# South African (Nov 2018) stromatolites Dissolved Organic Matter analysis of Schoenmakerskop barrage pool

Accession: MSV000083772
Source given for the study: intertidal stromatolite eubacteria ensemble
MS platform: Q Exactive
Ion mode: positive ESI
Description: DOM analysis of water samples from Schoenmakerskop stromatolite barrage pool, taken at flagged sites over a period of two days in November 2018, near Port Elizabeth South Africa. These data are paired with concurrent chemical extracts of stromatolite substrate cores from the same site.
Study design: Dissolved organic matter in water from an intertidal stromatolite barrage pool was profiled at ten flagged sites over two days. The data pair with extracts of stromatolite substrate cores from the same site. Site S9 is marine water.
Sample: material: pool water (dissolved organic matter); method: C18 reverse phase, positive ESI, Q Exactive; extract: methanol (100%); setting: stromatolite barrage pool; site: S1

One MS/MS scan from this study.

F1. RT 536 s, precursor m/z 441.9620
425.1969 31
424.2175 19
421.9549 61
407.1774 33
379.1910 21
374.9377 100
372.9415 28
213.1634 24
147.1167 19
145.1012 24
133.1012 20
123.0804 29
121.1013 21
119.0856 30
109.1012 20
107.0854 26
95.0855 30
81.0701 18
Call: Losses from the precursor: HF to 421.9549. By mass alone: 147.1167 C11H15+, 145.1012 C11H13+, 133.1012 C10H13+, 123.0804 C8H11O+, 121.1013 C9H13+, 119.0856 C9H11+, 109.1012 C8H13+, 107.0854 C8H11+, 95.0855 C7H11+, 81.0701 C6H9+. No confident formula. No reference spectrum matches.
